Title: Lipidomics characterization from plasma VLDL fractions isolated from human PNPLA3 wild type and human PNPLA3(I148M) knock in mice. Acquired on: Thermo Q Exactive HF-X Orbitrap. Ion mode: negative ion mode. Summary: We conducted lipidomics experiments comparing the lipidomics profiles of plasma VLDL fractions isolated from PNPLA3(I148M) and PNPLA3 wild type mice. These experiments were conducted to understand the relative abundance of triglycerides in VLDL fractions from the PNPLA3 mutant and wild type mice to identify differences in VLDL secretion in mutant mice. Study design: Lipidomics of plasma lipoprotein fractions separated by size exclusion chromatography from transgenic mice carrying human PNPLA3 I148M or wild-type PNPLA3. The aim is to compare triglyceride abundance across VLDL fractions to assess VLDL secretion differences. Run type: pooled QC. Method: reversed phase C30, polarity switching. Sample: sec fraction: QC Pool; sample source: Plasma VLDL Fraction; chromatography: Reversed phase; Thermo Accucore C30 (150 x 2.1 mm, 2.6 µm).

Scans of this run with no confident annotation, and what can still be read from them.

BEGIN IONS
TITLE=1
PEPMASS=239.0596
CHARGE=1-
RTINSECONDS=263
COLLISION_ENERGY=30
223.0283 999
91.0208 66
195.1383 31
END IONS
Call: Tentative formulas, best first: C9H11N4O2S-, score 0.18; C8H15O6S-, score 0.12. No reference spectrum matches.

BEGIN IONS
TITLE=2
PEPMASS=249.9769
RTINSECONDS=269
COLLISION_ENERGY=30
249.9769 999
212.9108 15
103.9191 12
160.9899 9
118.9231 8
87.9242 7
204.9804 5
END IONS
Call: Likely inorganic or metal-containing ion. Estimated probability 0.80.

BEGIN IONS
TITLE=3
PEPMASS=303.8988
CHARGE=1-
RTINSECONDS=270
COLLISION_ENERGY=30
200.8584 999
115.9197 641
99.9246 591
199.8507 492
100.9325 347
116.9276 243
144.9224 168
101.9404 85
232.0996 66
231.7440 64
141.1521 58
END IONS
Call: Likely inorganic or metal-containing ion. Estimated probability 0.80.

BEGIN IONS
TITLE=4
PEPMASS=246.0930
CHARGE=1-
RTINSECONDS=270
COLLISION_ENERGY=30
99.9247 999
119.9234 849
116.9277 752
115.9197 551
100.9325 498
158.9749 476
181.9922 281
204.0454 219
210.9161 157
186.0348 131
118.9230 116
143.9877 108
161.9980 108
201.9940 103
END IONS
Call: Reads as iron adduct ion (FeC10H22O3-). Estimated probability 0.56.

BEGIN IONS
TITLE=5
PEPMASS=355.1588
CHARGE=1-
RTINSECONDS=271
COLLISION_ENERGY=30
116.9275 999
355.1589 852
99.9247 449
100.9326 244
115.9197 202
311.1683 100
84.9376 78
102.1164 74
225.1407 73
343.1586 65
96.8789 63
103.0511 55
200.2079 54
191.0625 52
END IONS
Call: Reads as iron adduct ion (FeC17H31O4-). Estimated probability 0.54.

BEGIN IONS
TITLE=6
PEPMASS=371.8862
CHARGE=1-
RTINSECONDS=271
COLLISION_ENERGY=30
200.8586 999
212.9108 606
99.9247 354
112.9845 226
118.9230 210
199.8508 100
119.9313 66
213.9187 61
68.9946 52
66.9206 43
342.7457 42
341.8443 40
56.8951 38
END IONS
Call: Likely inorganic or metal-containing ion. Estimated probability 0.80.

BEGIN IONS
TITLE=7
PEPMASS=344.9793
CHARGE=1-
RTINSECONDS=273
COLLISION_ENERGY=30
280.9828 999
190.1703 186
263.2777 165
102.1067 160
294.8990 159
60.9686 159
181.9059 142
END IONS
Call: Likely inorganic or metal-containing ion. Estimated probability 0.65.

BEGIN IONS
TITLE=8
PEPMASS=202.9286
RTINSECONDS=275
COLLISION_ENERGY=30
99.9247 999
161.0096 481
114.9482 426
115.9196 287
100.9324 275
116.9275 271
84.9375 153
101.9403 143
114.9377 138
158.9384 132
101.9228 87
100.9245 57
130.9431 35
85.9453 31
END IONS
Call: Likely inorganic or metal-containing ion. Estimated probability 0.80.

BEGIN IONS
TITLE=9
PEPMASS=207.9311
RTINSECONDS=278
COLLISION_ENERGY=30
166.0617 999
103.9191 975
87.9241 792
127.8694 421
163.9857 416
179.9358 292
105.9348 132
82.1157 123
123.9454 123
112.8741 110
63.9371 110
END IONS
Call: Likely inorganic or metal-containing ion. Estimated probability 0.80.

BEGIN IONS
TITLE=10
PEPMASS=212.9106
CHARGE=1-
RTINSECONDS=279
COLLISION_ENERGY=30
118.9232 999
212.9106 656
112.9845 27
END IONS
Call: Likely inorganic or metal-containing ion. Estimated probability 0.80.

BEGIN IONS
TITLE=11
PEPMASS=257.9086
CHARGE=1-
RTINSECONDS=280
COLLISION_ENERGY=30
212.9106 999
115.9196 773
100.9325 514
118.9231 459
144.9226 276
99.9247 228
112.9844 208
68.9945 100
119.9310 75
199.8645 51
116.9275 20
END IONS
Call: Likely inorganic or metal-containing ion. Estimated probability 0.80.

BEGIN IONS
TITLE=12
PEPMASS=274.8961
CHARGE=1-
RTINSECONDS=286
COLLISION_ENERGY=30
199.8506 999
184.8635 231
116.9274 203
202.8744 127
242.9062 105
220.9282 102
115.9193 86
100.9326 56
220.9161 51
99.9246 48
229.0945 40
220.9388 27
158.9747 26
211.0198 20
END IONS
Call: Likely inorganic or metal-containing ion. Estimated probability 0.80.

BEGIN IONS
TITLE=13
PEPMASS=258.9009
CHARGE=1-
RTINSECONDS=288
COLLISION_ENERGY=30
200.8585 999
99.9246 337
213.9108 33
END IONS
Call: Likely inorganic or metal-containing ion. Estimated probability 0.80.

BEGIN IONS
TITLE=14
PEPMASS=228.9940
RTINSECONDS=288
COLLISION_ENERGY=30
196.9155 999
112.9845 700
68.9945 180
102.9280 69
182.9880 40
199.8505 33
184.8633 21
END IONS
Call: The ion is C4H3F6O4-. The spectrum may be mixed.

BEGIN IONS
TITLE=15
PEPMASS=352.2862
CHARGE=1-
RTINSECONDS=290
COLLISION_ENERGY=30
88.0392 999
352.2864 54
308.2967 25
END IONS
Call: Ion C21H38NO3-, likely [M-H]- of C21H39NO3; structure open.

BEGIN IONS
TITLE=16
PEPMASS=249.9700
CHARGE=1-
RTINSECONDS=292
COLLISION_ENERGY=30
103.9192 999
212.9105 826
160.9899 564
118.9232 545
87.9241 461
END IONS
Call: Likely inorganic or metal-containing ion. Estimated probability 0.80. The spectrum may be mixed.

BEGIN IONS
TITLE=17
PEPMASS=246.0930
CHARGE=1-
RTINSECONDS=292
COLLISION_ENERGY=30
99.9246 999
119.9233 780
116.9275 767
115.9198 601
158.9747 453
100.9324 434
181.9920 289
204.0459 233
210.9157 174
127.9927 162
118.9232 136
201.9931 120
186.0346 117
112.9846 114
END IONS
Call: Reads as iron adduct ion (FeC10H22O3-). Estimated probability 0.56.

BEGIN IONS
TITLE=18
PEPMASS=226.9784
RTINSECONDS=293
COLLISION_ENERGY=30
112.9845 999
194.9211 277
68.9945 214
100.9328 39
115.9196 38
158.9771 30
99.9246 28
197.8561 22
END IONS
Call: Likely inorganic or metal-containing ion. A better scan would help confirm this. Estimated probability 0.78.

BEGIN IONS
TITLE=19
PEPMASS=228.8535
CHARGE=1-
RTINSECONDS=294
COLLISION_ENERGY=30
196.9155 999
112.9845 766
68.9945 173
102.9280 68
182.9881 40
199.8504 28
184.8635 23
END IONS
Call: Likely inorganic or metal-containing ion. Estimated probability 0.80. The spectrum may be mixed.

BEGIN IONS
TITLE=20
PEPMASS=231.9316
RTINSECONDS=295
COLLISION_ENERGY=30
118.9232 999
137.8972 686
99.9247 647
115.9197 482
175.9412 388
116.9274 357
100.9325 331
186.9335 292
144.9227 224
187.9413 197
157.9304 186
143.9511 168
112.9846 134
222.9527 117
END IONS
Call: Likely inorganic or metal-containing ion. Estimated probability 0.80.

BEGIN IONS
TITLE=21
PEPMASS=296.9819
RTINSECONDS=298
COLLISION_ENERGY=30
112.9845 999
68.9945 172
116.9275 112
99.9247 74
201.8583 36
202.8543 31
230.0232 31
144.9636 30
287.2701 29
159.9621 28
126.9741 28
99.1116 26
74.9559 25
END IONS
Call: Likely inorganic or metal-containing ion. Estimated probability 0.80.

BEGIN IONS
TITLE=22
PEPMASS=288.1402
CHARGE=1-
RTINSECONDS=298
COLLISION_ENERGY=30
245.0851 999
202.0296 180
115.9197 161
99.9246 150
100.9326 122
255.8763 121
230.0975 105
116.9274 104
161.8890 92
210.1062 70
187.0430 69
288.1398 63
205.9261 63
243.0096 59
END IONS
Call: Tentative formulas, best first: C20H18NO-, score 0.27. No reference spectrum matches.

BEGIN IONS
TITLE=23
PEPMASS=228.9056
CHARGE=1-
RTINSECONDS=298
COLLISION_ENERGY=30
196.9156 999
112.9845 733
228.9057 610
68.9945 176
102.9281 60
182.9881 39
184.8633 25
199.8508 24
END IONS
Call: Likely inorganic or metal-containing ion. Estimated probability 0.80.

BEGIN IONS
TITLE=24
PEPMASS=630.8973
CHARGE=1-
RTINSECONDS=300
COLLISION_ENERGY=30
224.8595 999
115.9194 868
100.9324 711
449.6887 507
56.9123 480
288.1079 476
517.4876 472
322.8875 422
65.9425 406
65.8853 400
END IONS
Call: Likely inorganic or metal-containing ion. Estimated probability 0.65.

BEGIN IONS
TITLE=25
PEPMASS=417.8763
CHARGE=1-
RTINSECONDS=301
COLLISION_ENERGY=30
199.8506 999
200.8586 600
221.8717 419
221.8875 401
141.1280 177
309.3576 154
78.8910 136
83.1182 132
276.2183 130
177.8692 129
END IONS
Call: Likely inorganic or metal-containing ion. Estimated probability 0.65.

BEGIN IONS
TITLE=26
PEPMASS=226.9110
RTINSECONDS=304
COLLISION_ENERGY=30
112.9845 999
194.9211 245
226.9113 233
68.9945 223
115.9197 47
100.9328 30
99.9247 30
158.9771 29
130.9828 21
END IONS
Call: Likely inorganic or metal-containing ion. Estimated probability 0.80. The spectrum may be mixed.

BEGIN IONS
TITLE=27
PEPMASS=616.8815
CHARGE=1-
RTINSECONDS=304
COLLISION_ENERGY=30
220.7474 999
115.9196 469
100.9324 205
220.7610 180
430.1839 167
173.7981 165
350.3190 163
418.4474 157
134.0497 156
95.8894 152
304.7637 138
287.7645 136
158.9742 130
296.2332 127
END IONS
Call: Likely inorganic or metal-containing ion. Estimated probability 0.65.

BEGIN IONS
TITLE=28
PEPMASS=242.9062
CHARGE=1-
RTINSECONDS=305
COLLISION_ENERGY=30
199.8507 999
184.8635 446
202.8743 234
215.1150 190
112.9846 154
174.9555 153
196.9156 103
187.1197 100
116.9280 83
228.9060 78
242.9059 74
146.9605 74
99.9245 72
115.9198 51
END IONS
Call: Likely inorganic or metal-containing ion. Estimated probability 0.80.

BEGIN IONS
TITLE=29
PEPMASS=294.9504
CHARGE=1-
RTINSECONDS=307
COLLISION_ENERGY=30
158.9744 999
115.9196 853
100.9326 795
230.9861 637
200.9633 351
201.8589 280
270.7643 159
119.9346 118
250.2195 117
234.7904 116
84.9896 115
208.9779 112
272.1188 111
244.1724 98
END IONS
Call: Likely inorganic or metal-containing ion. Estimated probability 0.80.
